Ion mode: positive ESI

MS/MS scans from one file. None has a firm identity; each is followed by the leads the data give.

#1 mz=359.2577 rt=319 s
large (> 25 %): 317.2068 243.2111 [C18H27+] 281.2268 [C21H29+ loss of C2H6O3] 318.2102 76.0396 359.2571 [C23H35O3+ precursor] 81.0702 [C6H9+] 95.0857 [C7H11+] 159.1171 [C12H15+] 67.0547 [C5H7+]
Result: Composition C23H35O3+; not identified further.
Ranked candidates for C23H34O3 [M+H]+: Pregnenolone acetate, CC(=O)OC1CCC2(C)C(=CCC3C2CCC2(C)C(C(C)=O)CCC32)C1 0.15; CC(=O)OC1CCC2(C)C(CCC3C2CCC24CCC(=O)C2CCC34)C1 0.14; C#CC1(O)CCC2(C)C(CCC3C2CCC2(C)C(OC(C)=O)CCC32)C1 0.03; other 0.68

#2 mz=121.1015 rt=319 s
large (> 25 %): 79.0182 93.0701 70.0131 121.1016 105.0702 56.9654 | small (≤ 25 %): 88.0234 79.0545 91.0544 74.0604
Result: Composition C9H13+; not identified further. May be an in-source fragment. Much of the strong signal is not assigned to this ion.

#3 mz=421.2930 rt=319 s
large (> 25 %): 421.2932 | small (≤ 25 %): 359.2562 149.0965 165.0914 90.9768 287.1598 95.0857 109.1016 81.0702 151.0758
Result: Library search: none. Formula candidates: C23H42NaO5+ (69% of fragment height). By mass alone: 165.0914 C10H13O2+, 151.0758 C9H11O2+, 149.0965 C10H13O+, 109.1016 C8H13+, 95.0857 C7H11+, 81.0702 C6H9+.

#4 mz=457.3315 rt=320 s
large (> 25 %): 149.0965 [C10H13O+] 95.0858 [C7H11+] 109.1015 [C8H13+] 165.0916 [C10H13O2+] 81.0702 [C6H9+] 121.1017 [C9H13+] 119.0859 [C9H11+] 147.1174 [C11H15+] 135.1174 [C10H15+] 133.1018 [C10H13+]
Result: Tentative composition C29H45O4+. This ion alone may not settle the call.

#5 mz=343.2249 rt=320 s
large (> 25 %): 343.2249 [C20H32NaO3+ precursor] | small (≤ 25 %): 163.0757 [C10H11O2+] 95.0857 [C7H11+] 81.0702 [C6H9+]
Result: Tentative composition C20H32NaO3+.

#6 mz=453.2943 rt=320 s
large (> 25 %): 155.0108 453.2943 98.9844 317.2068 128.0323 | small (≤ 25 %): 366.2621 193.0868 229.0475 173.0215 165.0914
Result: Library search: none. Formula: undetermined. By mass alone: 165.0914 C10H13O2+.

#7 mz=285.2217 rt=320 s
large (> 25 %): 285.2217 [C20H29O+ precursor] 201.0554 267.2112 [C20H27+ loss of H2O] 95.0857 [C7H11+] 227.1798 [C17H23+ loss of C3H6O] 81.0702 [C6H9+] | small (≤ 25 %): 121.1016 [C9H13+] 109.1015 [C8H13+] 159.1171 [C12H15+] 135.1173 [C10H15+]
Result: Composition C20H29O+; not identified further.

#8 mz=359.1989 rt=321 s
large (> 25 %): 359.1988 [C20H32KO3+ precursor] | small (≤ 25 %): 95.0857 [C7H11+] 81.0702 [C6H9+] 109.1015 [C8H13+] 121.1016 [C9H13+] 67.0547 [C5H7+] 135.1174 [C10H15+] 107.0856 [C8H11+] 62.9822 69.0703 [C5H9+]
Result: Tentative composition C20H32KO3+.

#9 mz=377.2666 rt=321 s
large (> 25 %): 377.2669 [C21H38NaO4+ precursor] | small (≤ 25 %): 217.1955 [C16H25+] 81.0702 [C6H9+] 309.2405 [C17H34NaO3+ loss of C4H4O] 67.0547 [C5H7+] 95.0857 [C7H11+] 317.2460 [C19H34NaO2+ loss of C2H4O2] 133.1017 [C10H13+] 121.1015 [C9H13+] 109.1015 [C8H13+]
Result: Tentative composition C21H38NaO4+.

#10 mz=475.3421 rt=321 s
large (> 25 %): 165.0915 [C10H13O2+] 341.2070 | small (≤ 25 %): 205.1230 [C13H17O2+] 95.0858 [C7H11+] 149.0966 [C10H13O+] 109.1016 [C8H13+] 203.1075 [C13H15O2+] 81.0702 [C6H9+] 166.0948 121.1015 [C9H13+]
Result: C29H47O5+; most likely C29H46O5 as [M+H]+. No structure assigned. Class: Prenol lipids.

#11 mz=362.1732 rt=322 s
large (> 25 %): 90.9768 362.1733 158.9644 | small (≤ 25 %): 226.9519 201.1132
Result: Composition C21H25NNaO3+; not identified further. This ion alone may not settle the call. Much of the strong signal is not assigned to this ion.

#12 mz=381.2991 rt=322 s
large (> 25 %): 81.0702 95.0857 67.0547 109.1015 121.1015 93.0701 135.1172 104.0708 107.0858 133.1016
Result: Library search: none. Formula: undetermined. By mass alone: 135.1172 C10H15+, 133.1016 C10H13+, 121.1015 C9H13+, 109.1015 C8H13+, 107.0858 C8H11+, 104.0708 C4H10NO2+, 95.0857 C7H11+, 93.0701 C7H9+, 81.0702 C6H9+, 67.0547 C5H7+.

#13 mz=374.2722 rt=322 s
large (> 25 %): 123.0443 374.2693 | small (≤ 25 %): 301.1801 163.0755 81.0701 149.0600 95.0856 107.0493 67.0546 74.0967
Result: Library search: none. Formula candidates: C20H40NO3S+ (82% of fragment height). By mass alone: 123.0443 C7H7O2+, 107.0493 C7H7O+, 95.0856 C7H11+, 81.0701 C6H9+, 74.0967 C4H12N+, 67.0546 C5H7+.

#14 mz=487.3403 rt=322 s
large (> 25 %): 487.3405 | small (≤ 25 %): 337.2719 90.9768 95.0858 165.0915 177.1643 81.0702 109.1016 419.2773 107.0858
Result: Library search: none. Formula: undetermined. Mass differences fit C5H8 to 419.2773. By mass alone: 165.0915 C10H13O2+, 109.1016 C8H13+, 107.0858 C8H11+, 95.0858 C7H11+, 81.0702 C6H9+.

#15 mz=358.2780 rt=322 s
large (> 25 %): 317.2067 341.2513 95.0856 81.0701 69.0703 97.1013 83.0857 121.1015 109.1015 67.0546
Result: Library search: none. Formula: undetermined. Mass differences fit NH3 to 341.2513. By mass alone: 121.1015 C9H13+, 109.1015 C8H13+, 97.1013 C7H13+, 95.0856 C7H11+, 83.0857 C6H11+, 81.0701 C6H9+, 69.0703 C5H9+, 67.0546 C5H7+.

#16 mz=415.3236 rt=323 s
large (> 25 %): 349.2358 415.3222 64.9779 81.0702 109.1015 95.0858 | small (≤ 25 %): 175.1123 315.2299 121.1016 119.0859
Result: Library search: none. Formula: undetermined. By mass alone: 121.1016 C9H13+, 119.0859 C9H11+, 109.1015 C8H13+, 95.0858 C7H11+, 81.0702 C6H9+.

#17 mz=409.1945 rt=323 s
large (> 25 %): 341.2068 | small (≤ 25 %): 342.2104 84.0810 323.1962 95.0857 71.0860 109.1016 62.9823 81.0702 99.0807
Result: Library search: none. Formula: undetermined. By mass alone: 109.1016 C8H13+, 99.0807 C6H11O+, 95.0857 C7H11+, 84.0810 C5H10N+, 81.0702 C6H9+, 71.0860 C5H11+.

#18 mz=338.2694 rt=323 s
large (> 25 %): 112.0760 179.1310 [C11H17NO+•] 131.0496 [C9H7O+] 161.0600 [C10H9O2+] 121.1016 [C9H13+] 303.2324 [C20H31O2+ loss of H2O + NH3] | small (≤ 25 %): 189.1644 [C14H21+] 81.0702 [C6H9+] 95.0857 [C7H11+] 60.0449
Result: Tentative composition C20H36NO3+.

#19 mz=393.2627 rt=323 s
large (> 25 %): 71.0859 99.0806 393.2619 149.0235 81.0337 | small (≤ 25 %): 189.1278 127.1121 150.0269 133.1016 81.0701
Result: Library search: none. Formula: undetermined. By mass alone: 133.1016 C10H13+, 127.1121 C8H15O+, 99.0806 C6H11O+, 81.0701 C6H9+, 81.0337 C5H5O+, 71.0859 C5H11+.

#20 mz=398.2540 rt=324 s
large (> 25 %): 137.0603 [C8H9O2+] 163.0756 [C10H11O2+] 261.1853 [C17H25O2+] | small (≤ 25 %): 257.1516 177.0915 [C11H13O2+] 357.2040 138.0636 131.0496 [C9H7O+] 164.0791 321.2066 [C19H29O4+ loss of C2H7NO2]
Result: Tentatively Diacetoxy-6-gingerdiol, CCCCCC(CC(CCc1ccc(O)c(OC)c1)OC(C)=O)OC(C)=O or a related isomer (C21H32O6, [M+NH4]+). Class: Fatty Acyls.
Ranked candidates for C21H32O6 [M+NH4]+: Diacetoxy-6-gingerdiol, CCCCCC(CC(CCc1ccc(O)c(OC)c1)OC(C)=O)OC(C)=O 0.63; other 0.37

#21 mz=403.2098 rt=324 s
large (> 25 %): 403.2098 [C21H32NaO6+ precursor] 137.0603 [C8H9O2+] 268.2639 163.0757 [C10H11O2+] | small (≤ 25 %): 120.0118 343.1888 [C19H28NaO4+ loss of C2H4O2] 177.0915 [C11H13O2+] 261.1855 [C17H25O2+] 269.2674 159.0419 [C8H8NaO2+]
Result: Tentatively Diacetoxy-6-gingerdiol, CCCCCC(CC(CCc1ccc(O)c(OC)c1)OC(C)=O)OC(C)=O or a related isomer (C21H32O6, [M+Na]+). Class: Fatty Acyls.
Ranked candidates for C21H32O6 [M+Na]+: Diacetoxy-6-gingerdiol, CCCCCC(CC(CCc1ccc(O)c(OC)c1)OC(C)=O)OC(C)=O 0.67; other 0.33

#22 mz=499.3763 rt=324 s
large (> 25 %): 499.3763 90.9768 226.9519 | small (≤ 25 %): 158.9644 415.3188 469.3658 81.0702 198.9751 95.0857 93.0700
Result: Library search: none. Formula: undetermined. Mass differences fit CH2O to 469.3658. By mass alone: 95.0857 C7H11+, 93.0700 C7H9+, 81.0702 C6H9+.

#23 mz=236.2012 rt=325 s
large (> 25 %): 236.2013 [C15H26NO+ precursor] | small (≤ 25 %): 151.1122 [C10H15O+ loss of C5H11N] 86.0967 [C5H12N+] 69.0703 [C5H9+] 95.0493 [C6H7O+] 112.0760 [C6H10NO+] 81.0338 [C5H5O+] 81.0702 [C6H9+] 133.1017 [C10H13+] 83.0494 [C5H7O+]
Result: Probably FA 10:2 amide of piperidine, C15H25NO, as [M+H]+.

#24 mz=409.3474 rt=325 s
large (> 25 %): 341.2071 95.0857 [C7H11+] 109.1015 [C8H13+] 409.3481 [C29H45O+ precursor] 81.0702 [C6H9+] 189.1281 [C13H17O+] 189.1644 [C14H21+] 107.0858 [C8H11+] 121.1016 [C9H13+] 215.1798 [C16H23+]
Result: Composition C29H45O+; not identified further. This ion alone may not settle the call.

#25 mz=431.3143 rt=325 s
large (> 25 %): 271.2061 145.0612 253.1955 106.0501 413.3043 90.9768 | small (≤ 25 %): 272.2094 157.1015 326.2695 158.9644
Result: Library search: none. Formula candidates: C21H44N4O3P+ (82% of fragment height). Mass differences fit H2O to 413.3043. By mass alone: 157.1015 C12H13+, 145.0612 C5H9N2O3+, 106.0501 C3H8NO3+.

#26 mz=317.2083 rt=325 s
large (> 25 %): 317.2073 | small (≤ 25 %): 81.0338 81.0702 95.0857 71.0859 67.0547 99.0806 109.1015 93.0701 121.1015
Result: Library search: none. Formula candidates: C15H29N2O5+ (100% of fragment height); C18H30NaO3+ (100% of fragment height). By mass alone: 121.1015 C9H13+, 109.1015 C8H13+, 99.0806 C6H11O+, 95.0857 C7H11+, 93.0701 C7H9+, 81.0702 C6H9+, 81.0338 C5H5O+, 71.0859 C5H11+, 67.0547 C5H7+.

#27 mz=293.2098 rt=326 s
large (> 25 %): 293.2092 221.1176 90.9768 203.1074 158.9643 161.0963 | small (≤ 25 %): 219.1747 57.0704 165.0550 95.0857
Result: Tentative composition C16H30NaO3+. This ion alone may not settle the call. Much of the strong signal is not assigned to this ion.

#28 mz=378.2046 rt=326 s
large (> 25 %): 81.0702 [C6H9+] 95.0858 [C7H11+] 378.2055 [C22H29NNaO3+ precursor] 67.0547 [C5H7+] 121.1017 [C9H13+] 109.1015 [C8H13+] 301.2531 119.0861 [C9H11+] 81.0339 [C5H5O+] 107.0860 [C8H11+]
Result: Tentatively CC(C)CNC(=O)C=CC=CC=CCCCCc1ccc2c(c1)OCO2 or a related isomer (C22H29NO3, [M+Na]+). Class: Benzodioxoles. This ion alone may not settle the call.

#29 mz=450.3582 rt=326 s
large (> 25 %): 397.3110 [C27H41O2+ loss of 2 H2O + NH3] 415.3219 [C27H43O3+ loss of H2O + NH3] 398.3148 416.3257 | small (≤ 25 %): 109.1016 [C8H13+] 95.0858 [C7H11+] 315.1914 355.2643 [C24H35O2+ loss of C3H13NO2] 81.0703 [C6H9+] 255.2114
Result: C27H48NO4+; most likely C27H44O4 as [M+NH4]+. No structure assigned. Class: Steroids and steroid derivatives.
Ranked candidates for C27H44O4 [M+NH4]+: 3beta,7alpha-Dihydroxy-5-cholestenoate, CC(CCCC(C)C1CCC2C3C(O)C=C4CC(O)CCC4(C)C3CCC12C)C(=O)O 0.17; CC(CCCC(C)C1CCC2C3=CCC4CC(O)CCC4(C)C3CC(O)C21C)C(=O)O (in silico) 0.03; other 0.80

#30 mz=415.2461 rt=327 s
large (> 25 %): 415.2461 [C23H36NaO5+ precursor] 313.2142 [C19H30NaO2+] | small (≤ 25 %): 95.0857 [C7H11+] 81.0702 [C6H9+] 355.2248 [C21H32NaO3+ loss of C2H4O2] 314.2176 67.0547 [C5H7+] 109.1015 [C8H13+] 301.2531 [C21H33O+] 337.2142 [C21H30NaO2+ loss of C2H6O3]
Result: C23H36NaO5+; most likely C23H36O5 as [M+Na]+. No structure assigned.

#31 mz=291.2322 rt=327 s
large (> 25 %): 113.0599 [C6H9O2+] | small (≤ 25 %): 95.0856 [C7H11+] 291.2319 [C19H31O2+ precursor] 121.1016 [C9H13+] 95.0493 [C6H7O+]
Result: C19H31O2+; most likely C19H30O2 as [M+H]+. No structure assigned. Class: Prenol lipids.
Ranked candidates for C19H30O2 [M+H]+: androst-5-en-3beta,17beta-diol, CC12CCC(O)CC1=CCC1C2CCC2(C)C(O)CCC12 0.36; but-3-yn-2-yl (2E,4E)-3,7,11-trimethyldodeca-2,4-dienoate, C#CC(C)OC(=O)C=C(C)C=CCC(C)CCCC(C)C 0.05; COC(=O)C=CCC=C(C)CCC=C(C)CCC=C(C)C 0.05; other 0.54

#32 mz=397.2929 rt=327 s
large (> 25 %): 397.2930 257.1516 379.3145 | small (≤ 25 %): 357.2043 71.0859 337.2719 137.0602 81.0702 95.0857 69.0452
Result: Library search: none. Formula: undetermined. Mass differences fit C2H4O2 to 337.2719. By mass alone: 137.0602 C8H9O2+, 95.0857 C7H11+, 81.0702 C6H9+, 71.0859 C5H11+, 69.0452 C3H5N2+.

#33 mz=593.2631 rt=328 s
large (> 25 %): 308.1262 [C17H19NNaO3+] 301.1553 [C17H21N2O3+] 180.1025 [C10H14NO2+] | small (≤ 25 %): 593.2632 [C34H38N2NaO6+ precursor] 309.1296 302.1588 142.9391 181.1059 119.0859 273.1597
Result: Tentative composition C34H38N2NaO6+.

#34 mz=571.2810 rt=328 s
large (> 25 %): 112.0760 [C6H10NO+] 86.0967 [C5H12N+] | small (≤ 25 %): 69.0703 [C5H9+] 201.0555 [C12H9O3+] 486.1921 [C29H28NO6+ loss of C5H11N] 84.0811 [C5H10N+] 192.1026 [C11H14NO2+] 135.0446 [C8H7O2+] 373.1078 [C23H17O5+] 338.1394 [C20H20NO4+]
Result: C34H39N2O6+; most likely C34H38N2O6 as [M+H]+. No structure assigned. Class: Benzodioxoles.
Ranked candidates for C34H38N2O6 [M+H]+: O=C(C1C=CC(c2ccc3c(c2)OCO3)C(C(=O)N2CCCCC2)C1C=Cc1ccc2c(c1)OCO2)N1CCCCC1 0.18; Pipercyclobutanamide A(rel), O=C(C=CC1C(C=Cc2ccc3c(c2)OCO3)C(C(=O)N2CCCCC2)C1c1ccc2c(c1)OCO2)N1CCCCC1 0.09; O=C(C1C=CC(c2ccc3c(c2)OCO3)C(C=Cc2ccc3c(c2)OCO3)C1C(=O)N1CCCCC1)N1CCCCC1 0.09; O=C(C=CC1C(c2ccc3c(c2)OCO3)C=CC(C(=O)N2CCCCC2)C1c1ccc2c(c1)OCO2)N1CCCCC1 0.08; O=C(C=CC1C(c2ccc3c(c2)OCO3)C(C=CC(=O)N2CCCCC2)C1c1ccc2c(c1)OCO2)N1CCCCC1 0.03; other 0.53
